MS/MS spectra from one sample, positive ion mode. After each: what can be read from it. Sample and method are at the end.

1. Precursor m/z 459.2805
**very strong** 133.0863
**strong** 89.0600 [C4H9O2+ (*CCOCCO)]	177.1132 [C8H17O4+ (*CCOCCOCCOCCO)]
**medium** 87.0460	131.0721	221.1372 [C10H21O5+ (*CCOCCOCCOCCOCCO)]	227.1027	245.1168 [C15H17O3+]	249.1185	251.1293 [C14H19O4+]
Assignment: [M+H]+ of C20H42O11, probably decaethylene glycol, OCCOCCOCCOCCOCCOCCOCCOCCOCCOCCO. Class: Organooxygen compounds. It comes off at 2.6 min.
Candidates for C20H42O11 [M+H]+, with the chance of each: decaethylene glycol, OCCOCCOCCOCCOCCOCCOCCOCCOCCOCCO 82%; other 18%

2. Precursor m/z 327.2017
**very strong** 89.0599 [C4H9O2+ (*CCOCCO)]	133.0863
**medium** 45.0344 [C2H5O+]	93.0492	134.0897	135.1194	145.0551	148.1219	177.1173	183.0826
Assignment: [M+H]+ of C14H30O8, probably heptaethylene glycol, OCCOCCOCCOCCOCCOCCOCCO. Class: Organooxygen compounds. It comes off at 2.3 min.
Candidates for C14H30O8 [M+H]+, with the chance of each: heptaethylene glycol, OCCOCCOCCOCCOCCOCCOCCO 78%; other 22%

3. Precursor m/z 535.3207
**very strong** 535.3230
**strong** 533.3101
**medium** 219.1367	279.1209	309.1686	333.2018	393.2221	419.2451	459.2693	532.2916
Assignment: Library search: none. No confident formula. It comes off at 4.5 min.

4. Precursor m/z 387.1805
**very strong** 105.0707 [C8H9+]
**medium** 91.0565	93.0716	99.0430	121.0650 [C8H9O+]	125.1061	137.0594 [C8H9O2+]	149.0982	263.0804	295.1869
Assignment: Likely formula C22H26O6 ([M+H]+, ion C22H27O6+). It comes off at 4.7 min.
Candidates for C22H26O6 [M+H]+, with the chance of each: Cc1ccc(C2OC3COC(c4ccc(C)cc4)OC3C(C(O)CO)O2)cc1 43%; Cc1ccccc1C1OC2COC(c3ccccc3C)OC2C(C(O)CO)O1 5%; Cc1cccc(C2OC3COC(c4cccc(C)c4)OC3C(C(O)CO)O2)c1 5%; Cc1ccc(C2OC3COC(c4ccccc4C)OC3C(C(O)CO)O2)cc1 4%; other 43%

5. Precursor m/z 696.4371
**very strong** 133.0865	177.1122 [C8H17O4+ (*CCOCCOCCOCCO)]
**strong** 89.0604 [C4H9O2+ (*CCOCCO)]	679.4090 [C30H63O16+ (loss of NH3)]	696.4360 [C30H66NO16+ precursor]
**medium** 131.0700 [C6H11O3+]	134.0891	175.0966 [C8H15O4+]	221.1374 [C10H21O5+ (*CCOCCOCCOCCOCCO)]	680.4131
Assignment: [M+NH4]+ of C30H62O16, probably HO-PEG15-OH, OCCOCCOCCOCCOCCOCCOCCOCCOCCOCCOCCOCCOCCOCCOCCO. Class: Organooxygen compounds. It comes off at 3.1 min.
Candidates for C30H62O16 [M+NH4]+, with the chance of each: HO-PEG15-OH, OCCOCCOCCOCCOCCOCCOCCOCCOCCOCCOCCOCCOCCOCCOCCO 75%; other 25%

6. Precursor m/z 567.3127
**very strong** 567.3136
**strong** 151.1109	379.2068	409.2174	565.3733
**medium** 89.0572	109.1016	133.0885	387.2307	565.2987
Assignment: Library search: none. No confident formula. Fragments with one fitting formula: 109.1016 C8H13+. It comes off at 5.3 min.

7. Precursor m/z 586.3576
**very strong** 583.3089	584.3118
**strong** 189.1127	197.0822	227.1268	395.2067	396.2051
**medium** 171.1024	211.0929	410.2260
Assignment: Best ion formula, uncertain: C28H53NNaO10+. Another ion of the same compound would help confirm this. It comes off at 5.0 min.

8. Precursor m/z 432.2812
**very strong** 89.0602 [C4H9O2+ (*CCOCCO)]	133.0862
**strong** 177.1122 [C8H17O4+ (*CCOCCOCCOCCO)]	415.2534 [C18H39O10+ (loss of NH3)]
**medium** 87.0452	134.0903	221.1375 [C10H21O5+ (*CCOCCOCCOCCOCCO)]	227.1028	283.1750 [C12H27O7+ (*OCCOCCOCCOCCOCCOCCO)]	371.2256 [C16H35O9+ (*OCCOCCOCCOCCOCCOCCOCCOCCO)]
Assignment: [M+NH4]+ of C18H38O10, probably Nonaethylene glycol, OCCOCCOCCOCCOCCOCCOCCOCCOCCO. Class: Organooxygen compounds. It comes off at 2.5 min.
Candidates for C18H38O10 [M+NH4]+, with the chance of each: Nonaethylene glycol, OCCOCCOCCOCCOCCOCCOCCOCCOCCO 86%; other 14%

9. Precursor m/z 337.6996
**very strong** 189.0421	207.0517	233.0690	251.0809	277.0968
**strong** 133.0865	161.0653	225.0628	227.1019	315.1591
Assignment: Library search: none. No confident formula. It comes off at 3.0 min.

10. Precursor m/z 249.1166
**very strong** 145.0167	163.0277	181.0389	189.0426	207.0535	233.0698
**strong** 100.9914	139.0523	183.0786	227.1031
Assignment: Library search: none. No confident formula. It comes off at 2.7 min.

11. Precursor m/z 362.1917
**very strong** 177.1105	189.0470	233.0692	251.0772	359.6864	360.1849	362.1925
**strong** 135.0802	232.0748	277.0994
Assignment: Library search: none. No confident formula. It comes off at 3.1 min.

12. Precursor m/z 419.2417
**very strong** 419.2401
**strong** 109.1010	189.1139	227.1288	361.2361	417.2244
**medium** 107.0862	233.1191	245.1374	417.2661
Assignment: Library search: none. No confident formula. Fragments with one fitting formula: 109.1010 C8H13+, 107.0862 C8H11+. It comes off at 4.6 min.

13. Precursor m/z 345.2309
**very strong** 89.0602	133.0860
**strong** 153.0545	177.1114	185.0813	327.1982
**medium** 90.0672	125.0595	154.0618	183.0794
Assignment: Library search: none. No confident formula. Fragments with one fitting formula: 89.0602 C4H9O2+. Commonly read as 89.0602 (polyethylene glycol unit), though other structures fit. It comes off at 2.2 min.

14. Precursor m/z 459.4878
**very strong** 230.2475 [C14H32NO+]
**medium** 97.0996	107.0850 [C8H11+]	175.1459	227.1268	231.2520
**weak** 123.0454	230.1769	295.1562	324.2218
Assignment: Best ion formula, uncertain: C28H63N2O2+. This scan alone may not settle the call. It comes off at 5.2 min.

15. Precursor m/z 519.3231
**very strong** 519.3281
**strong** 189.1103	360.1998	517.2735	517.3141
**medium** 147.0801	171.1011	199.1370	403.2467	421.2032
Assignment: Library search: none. No confident formula. It comes off at 4.6 min.

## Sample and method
Source: Homo sapiens
MS platform: maXis
Preparation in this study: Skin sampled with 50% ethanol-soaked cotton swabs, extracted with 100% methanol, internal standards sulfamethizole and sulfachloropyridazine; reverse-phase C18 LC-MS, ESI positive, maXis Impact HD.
This injection: clinical group: transplant recipients, chronic illness; side: Right; material: hand skin swab; treatment: immunosuppressant therapy after organ transplant; time: lab visit; method: reverse phase C18, ESI positive, maXis Impact HD; extract: methanol 100%
Data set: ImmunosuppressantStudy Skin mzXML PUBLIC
